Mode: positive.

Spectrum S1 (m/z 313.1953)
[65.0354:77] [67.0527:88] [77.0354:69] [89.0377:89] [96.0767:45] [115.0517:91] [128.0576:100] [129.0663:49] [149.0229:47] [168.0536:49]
Formula: undetermined. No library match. Elutes at 1.8 min.

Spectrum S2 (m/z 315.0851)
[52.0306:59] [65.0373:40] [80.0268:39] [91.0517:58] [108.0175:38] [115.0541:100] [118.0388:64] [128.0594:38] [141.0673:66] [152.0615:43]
Likely formula C17H14O6 ([M+H]+, ion C17H15O6+). Some main peaks are unassigned, so the spectrum may be mixed. Elutes at 1.5 min.

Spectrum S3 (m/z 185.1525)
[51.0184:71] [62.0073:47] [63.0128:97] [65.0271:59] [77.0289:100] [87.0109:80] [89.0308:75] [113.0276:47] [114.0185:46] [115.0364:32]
Tentative composition C11H21O2+. Some main peaks are unassigned, so the spectrum may be mixed. Elutes at 1.5 min.

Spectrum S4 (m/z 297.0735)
[52.0303:50] [65.0381:36] [C5H5+] [77.0380:70] [C6H5+] [80.0243:40] [89.0372:52] [C7H5+] [115.0524:100] [C9H7+] [116.0554:35] [118.0399:57] [141.0684:56] [C11H9+] [151.0510:53]
Tentative composition C17H13O5+. A better scan would help confirm this. Elutes at 1.6 min.
Structure candidates for C17H12O5 [M+H]+, most likely first: 10% 2-[(3-benzoyl-1-benzofuran-5-yl)oxy]acetic acid, O=C(O)COc1ccc2occ(C(=O)c3ccccc3)c2c1; 90% none of these

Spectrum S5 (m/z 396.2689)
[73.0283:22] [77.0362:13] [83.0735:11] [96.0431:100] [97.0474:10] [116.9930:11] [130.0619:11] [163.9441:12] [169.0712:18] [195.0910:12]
Fragments with one fitting formula: 73.0283 C3H5O2+. Formula: undetermined. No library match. Elutes at 1.5 min.

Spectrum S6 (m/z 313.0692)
[55.0172:57] [C3H3O+] [77.0378:66] [C6H5+] [89.0372:93] [C7H5+] [91.0533:60] [C7H7+] [115.0525:81] [C9H7+] [118.0401:82] [119.0481:56] [C8H7O+] [128.0595:100] [129.0701:70] [C10H9+] [139.0519:58]
Tentative composition C17H13O6+. Elutes at 1.7 min.

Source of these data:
Organism: Antarctic bacteria
Instrument: Agilent QTOF
Preparation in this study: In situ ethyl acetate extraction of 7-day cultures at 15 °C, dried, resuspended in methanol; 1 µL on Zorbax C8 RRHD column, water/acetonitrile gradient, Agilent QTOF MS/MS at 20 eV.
This injection: medium: IMA
Study: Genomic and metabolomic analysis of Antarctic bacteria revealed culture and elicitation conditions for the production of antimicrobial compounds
